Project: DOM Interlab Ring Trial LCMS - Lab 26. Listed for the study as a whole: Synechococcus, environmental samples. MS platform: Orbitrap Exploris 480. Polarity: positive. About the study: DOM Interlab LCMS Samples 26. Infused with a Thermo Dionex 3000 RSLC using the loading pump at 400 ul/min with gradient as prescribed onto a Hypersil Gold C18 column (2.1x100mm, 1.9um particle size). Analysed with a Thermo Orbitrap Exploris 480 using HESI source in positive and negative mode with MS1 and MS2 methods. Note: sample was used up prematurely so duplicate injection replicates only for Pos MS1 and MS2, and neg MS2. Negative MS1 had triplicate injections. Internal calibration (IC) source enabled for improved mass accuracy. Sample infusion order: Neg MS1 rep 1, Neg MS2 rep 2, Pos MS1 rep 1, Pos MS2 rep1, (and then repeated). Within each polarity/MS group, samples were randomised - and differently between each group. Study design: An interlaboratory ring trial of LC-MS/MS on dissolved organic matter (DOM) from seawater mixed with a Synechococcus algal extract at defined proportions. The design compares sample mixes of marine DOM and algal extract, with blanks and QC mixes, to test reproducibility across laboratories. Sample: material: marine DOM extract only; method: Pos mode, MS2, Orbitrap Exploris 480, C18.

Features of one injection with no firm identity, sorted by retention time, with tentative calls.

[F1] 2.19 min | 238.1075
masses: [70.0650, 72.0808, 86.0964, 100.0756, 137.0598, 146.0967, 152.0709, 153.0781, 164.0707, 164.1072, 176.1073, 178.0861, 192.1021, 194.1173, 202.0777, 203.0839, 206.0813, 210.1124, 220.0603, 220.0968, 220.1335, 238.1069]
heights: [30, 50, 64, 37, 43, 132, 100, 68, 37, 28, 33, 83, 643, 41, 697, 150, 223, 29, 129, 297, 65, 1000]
assignment: ["C4H8N+", "C4H10N+", "C5H12N+", "C5H10NO+", "C8H9O2+", "C10H12N+ (C2H4O4 lost)", "C8H10NO2+ (C4H6O2 lost)", null, "C9H10NO2+ (C3H6O2 lost)", "C10H14NO+ (C2H2O3 lost)", "C11H14NO+ (CH2O3 lost)", "C10H12NO2+ (C2H4O2 lost)", "C11H14NO2+ (CH2O2 lost)", "C11H16NO2+ (CO2 lost)", null, null, "C11H12NO3+ (CH4O lost)", "C11H16NO3+ (CO lost)", null, "C12H14NO3+ (H2O lost)", null, "C12H16NO4+ precursor"]
Annotation: Ion formula C12H16NO4+; adduct and structure open. Confidence 0.99.

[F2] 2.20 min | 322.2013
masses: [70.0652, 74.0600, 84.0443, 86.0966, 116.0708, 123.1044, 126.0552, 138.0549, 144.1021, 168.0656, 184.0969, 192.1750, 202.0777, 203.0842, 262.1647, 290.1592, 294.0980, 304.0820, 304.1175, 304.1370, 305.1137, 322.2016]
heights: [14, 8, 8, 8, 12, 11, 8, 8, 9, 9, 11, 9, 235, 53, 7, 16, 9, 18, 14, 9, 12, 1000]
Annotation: By mass alone: 116.0708 C5H10NO2+, 70.0652 C4H8N+.

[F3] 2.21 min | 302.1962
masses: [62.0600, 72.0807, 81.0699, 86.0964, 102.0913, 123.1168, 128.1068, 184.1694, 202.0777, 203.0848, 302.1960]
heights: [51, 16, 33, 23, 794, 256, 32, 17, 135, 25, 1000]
assignment: ["C2H8NO+", null, "C6H9+", null, "C5H12NO+", "C9H15+", "C7H14NO+", null, null, null, "C15H28NO5+ precursor"]
Annotation: Tentatively CC1(C)CC(OC(=O)CCC(=O)O)CC(C)(C)N1CCO (C15H27NO5, [M+H]+). Confidence 0.64.
Structure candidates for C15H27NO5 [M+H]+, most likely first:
  CC1(C)CC(OC(=O)CCC(=O)O)CC(C)(C)N1CCO (0.64)
  CC1(C)CC(O)CC(C)(C)N1CCOC(=O)CCC(=O)O (0.05)
  CCON1C(C)(C)CC(OC(=O)CCC(=O)O)CC1(C)C (0.04)
  CC(O)N1C(C)(C)CC(OC(=O)CCC(=O)O)CC1(C)C (0.03)
  other (0.24)

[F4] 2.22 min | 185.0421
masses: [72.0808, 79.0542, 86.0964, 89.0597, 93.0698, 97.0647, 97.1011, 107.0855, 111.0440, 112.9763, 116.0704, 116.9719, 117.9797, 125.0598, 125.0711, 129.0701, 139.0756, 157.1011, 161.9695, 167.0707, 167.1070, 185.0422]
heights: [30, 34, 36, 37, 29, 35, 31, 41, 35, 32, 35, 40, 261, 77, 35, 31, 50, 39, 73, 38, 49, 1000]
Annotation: By mass alone: 89.0597 C4H9O2+.

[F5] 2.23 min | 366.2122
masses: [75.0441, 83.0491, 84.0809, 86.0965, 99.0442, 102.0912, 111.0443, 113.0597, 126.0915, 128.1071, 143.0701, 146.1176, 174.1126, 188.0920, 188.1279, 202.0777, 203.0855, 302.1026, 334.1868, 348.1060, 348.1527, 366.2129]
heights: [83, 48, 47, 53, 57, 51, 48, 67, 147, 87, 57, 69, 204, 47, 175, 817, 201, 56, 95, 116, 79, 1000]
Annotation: Tentative composition C16H32NO8+. This scan alone may not settle the call.

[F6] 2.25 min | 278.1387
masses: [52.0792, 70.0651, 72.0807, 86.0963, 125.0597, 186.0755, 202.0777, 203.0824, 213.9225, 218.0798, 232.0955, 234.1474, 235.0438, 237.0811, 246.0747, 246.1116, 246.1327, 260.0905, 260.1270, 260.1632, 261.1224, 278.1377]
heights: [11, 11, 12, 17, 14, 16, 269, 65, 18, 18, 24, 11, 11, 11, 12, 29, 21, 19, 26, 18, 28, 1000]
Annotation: Tentative composition C15H20NO4+. This spectrum alone may not be enough to confirm it.

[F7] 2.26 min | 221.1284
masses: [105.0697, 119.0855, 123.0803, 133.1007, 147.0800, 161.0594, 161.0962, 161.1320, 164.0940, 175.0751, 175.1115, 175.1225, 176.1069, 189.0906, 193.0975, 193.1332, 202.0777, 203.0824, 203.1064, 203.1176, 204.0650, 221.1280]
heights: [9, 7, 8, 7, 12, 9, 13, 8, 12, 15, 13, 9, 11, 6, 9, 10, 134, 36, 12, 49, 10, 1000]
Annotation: Ion C12H17N2O2+, likely [M+H]+ of C12H16N2O2; structure open.

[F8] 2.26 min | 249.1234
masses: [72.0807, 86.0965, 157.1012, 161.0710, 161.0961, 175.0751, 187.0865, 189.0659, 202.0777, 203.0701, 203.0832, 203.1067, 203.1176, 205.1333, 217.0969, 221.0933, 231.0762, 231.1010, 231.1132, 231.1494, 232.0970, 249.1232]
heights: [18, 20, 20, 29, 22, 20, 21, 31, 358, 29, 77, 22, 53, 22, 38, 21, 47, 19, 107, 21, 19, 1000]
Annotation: Tentative composition C13H17N2O3+.

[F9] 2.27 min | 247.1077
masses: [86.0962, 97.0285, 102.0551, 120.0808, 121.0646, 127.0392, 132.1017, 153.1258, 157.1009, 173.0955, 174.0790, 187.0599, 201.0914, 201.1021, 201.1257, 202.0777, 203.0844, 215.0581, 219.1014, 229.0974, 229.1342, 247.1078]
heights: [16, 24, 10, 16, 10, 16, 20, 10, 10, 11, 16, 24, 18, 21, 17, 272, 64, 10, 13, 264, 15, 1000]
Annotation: Tentative composition C13H15N2O3+.

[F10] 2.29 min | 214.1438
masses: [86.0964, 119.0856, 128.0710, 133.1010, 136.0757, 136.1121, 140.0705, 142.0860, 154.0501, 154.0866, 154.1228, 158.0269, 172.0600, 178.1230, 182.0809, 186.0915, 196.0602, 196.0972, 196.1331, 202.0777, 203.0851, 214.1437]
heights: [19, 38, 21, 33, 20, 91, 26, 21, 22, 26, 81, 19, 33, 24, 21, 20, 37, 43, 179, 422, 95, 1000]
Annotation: Ion C11H20NO3+, likely [M+H]+ of C11H19NO3; structure open.

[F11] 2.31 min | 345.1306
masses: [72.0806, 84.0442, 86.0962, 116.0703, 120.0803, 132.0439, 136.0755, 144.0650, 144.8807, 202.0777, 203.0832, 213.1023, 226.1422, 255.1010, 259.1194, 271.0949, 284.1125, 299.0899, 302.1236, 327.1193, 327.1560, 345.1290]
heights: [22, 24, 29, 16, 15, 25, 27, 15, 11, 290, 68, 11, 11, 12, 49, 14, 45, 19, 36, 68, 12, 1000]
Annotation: Neutral losses: H2O to 327.1193, HNCO to 302.1236. By mass alone: 136.0755 C8H10NO+, 116.0703 C5H10NO2+, 86.0962 C5H12N+, 84.0442 C4H6NO+, 72.0806 C4H10N+.

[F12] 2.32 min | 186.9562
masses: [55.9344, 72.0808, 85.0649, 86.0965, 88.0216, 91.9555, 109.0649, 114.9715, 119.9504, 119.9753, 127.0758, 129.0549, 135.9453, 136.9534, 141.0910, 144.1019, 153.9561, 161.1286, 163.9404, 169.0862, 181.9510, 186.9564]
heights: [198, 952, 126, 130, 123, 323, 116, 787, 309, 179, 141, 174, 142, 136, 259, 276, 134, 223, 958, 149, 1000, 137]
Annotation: Reads as inorganic or metal-containing ion. This scan alone may not settle the call. Confidence 0.78.

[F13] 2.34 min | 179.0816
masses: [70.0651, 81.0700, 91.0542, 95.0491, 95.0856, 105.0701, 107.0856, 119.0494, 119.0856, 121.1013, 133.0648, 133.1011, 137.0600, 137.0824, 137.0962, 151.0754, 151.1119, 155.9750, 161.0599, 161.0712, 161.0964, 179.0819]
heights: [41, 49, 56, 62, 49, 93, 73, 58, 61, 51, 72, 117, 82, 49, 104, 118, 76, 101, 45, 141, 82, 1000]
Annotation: Tentative composition C9H11N2O2+.

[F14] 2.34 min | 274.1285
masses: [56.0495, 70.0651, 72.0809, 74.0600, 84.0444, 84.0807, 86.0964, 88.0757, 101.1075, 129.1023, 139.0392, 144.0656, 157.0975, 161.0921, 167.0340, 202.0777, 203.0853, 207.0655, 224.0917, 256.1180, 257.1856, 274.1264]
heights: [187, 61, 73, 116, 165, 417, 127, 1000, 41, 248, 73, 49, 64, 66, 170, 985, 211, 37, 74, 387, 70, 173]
assignment: ["C3H6N+", "C4H8N+", "C4H10N+", "C3H8NO+", "C4H6NO+", "C5H10N+", "C5H12N+", "C4H10NO+", null, null, "C7H7O3+", "C6H10NO3+", null, null, null, null, null, null, "C11H14NO4+ (CH6O2 lost)", "C12H18NO5+ (H2O lost)", null, "C12H20NO6+ precursor"]
Annotation: Tentative composition C12H20NO6+. This spectrum alone may not be enough to confirm it. Confidence 0.69.

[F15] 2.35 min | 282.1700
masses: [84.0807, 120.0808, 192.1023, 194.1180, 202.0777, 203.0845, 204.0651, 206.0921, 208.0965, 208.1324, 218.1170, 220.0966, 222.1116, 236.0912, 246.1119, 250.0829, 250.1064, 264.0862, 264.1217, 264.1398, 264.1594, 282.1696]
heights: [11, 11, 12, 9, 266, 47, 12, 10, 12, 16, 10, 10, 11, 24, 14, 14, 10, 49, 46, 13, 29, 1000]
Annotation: Tentative composition C15H24NO4+. This spectrum alone may not be enough to confirm it.

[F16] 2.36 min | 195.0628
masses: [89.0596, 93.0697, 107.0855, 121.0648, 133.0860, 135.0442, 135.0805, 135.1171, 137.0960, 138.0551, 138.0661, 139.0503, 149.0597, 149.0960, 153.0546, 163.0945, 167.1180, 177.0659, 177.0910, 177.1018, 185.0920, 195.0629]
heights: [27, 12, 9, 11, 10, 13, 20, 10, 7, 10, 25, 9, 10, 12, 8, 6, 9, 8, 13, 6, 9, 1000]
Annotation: Ion C8H12NaO4+, likely [M+Na]+ of C8H12O4; structure open.

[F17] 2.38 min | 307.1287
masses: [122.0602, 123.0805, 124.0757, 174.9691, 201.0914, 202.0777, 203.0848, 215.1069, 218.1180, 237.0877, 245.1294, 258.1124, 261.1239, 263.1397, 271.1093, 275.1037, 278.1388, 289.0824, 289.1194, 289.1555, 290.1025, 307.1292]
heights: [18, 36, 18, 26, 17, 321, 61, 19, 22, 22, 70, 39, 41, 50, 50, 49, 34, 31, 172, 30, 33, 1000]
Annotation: Tentative composition C15H19N2O5+. This ion alone may not settle the call.

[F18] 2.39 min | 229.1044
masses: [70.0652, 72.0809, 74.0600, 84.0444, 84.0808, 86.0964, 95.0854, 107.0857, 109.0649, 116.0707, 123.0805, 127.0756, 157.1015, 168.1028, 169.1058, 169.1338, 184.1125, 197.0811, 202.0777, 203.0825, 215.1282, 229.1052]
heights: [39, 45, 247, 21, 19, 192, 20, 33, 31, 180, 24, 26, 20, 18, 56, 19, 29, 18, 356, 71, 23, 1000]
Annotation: By mass alone: 157.1015 C12H13+, 86.0964 C5H12N+, 84.0808 C5H10N+, 84.0444 C4H6NO+, 74.0600 C3H8NO+, 72.0809 C4H10N+, 70.0652 C4H8N+.

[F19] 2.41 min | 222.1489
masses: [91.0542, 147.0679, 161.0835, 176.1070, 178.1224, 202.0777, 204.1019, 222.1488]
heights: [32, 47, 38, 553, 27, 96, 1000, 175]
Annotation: Ion formula C13H20NO2+; adduct and structure open.

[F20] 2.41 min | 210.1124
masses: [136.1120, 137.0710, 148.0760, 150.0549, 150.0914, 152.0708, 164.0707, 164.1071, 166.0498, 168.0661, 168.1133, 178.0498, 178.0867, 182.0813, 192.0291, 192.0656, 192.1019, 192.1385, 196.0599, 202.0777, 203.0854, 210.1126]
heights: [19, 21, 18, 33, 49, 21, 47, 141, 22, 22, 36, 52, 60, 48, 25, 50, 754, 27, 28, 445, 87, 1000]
assignment: [null, null, null, "C8H8NO2+ (C3H8O lost)", "C9H12NO+ (C2H4O2 lost)", null, "C9H10NO2+ (C2H6O lost)", "C10H14NO+ (CH2O2 lost)", null, null, null, null, "C10H12NO2+ (CH4O lost)", "C9H12NO3+ (C2H4 lost)", null, null, "C11H14NO2+ (H2O lost)", null, null, null, null, "C11H16NO3+ precursor"]
Annotation: Ion C11H16NO3+, likely [M+H]+ of C11H15NO3; structure open. Confidence 0.81.

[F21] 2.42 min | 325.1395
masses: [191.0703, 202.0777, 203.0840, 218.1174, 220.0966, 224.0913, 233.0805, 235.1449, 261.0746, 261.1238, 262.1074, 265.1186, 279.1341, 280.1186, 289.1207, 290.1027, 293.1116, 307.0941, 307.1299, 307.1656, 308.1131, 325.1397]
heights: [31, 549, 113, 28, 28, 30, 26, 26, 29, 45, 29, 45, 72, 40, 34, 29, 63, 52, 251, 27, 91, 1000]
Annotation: Ion formula C15H21N2O6+; adduct and structure open. This scan alone may not settle the call.

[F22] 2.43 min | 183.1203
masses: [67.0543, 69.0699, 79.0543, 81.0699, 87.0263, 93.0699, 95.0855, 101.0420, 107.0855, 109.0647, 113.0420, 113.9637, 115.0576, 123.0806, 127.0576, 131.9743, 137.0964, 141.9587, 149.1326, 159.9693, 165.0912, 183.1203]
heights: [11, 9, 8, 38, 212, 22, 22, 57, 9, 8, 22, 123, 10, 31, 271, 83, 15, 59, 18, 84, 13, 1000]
assignment: [null, null, null, "C6H9+", "C4H7S+ (C7H12 lost)", "C7H9+ (C4H10S lost)", "C7H11+ (C4H8S lost)", "C5H9S+ (C6H10 lost)", null, null, "C6H9S+ (C5H10 lost)", null, null, null, "C7H11S+ (C4H8 lost)", null, null, null, "C11H17+ (H2S lost)", null, null, "C11H19S+ precursor"]
Annotation: Tentative composition C11H19S+. Confidence 0.76.
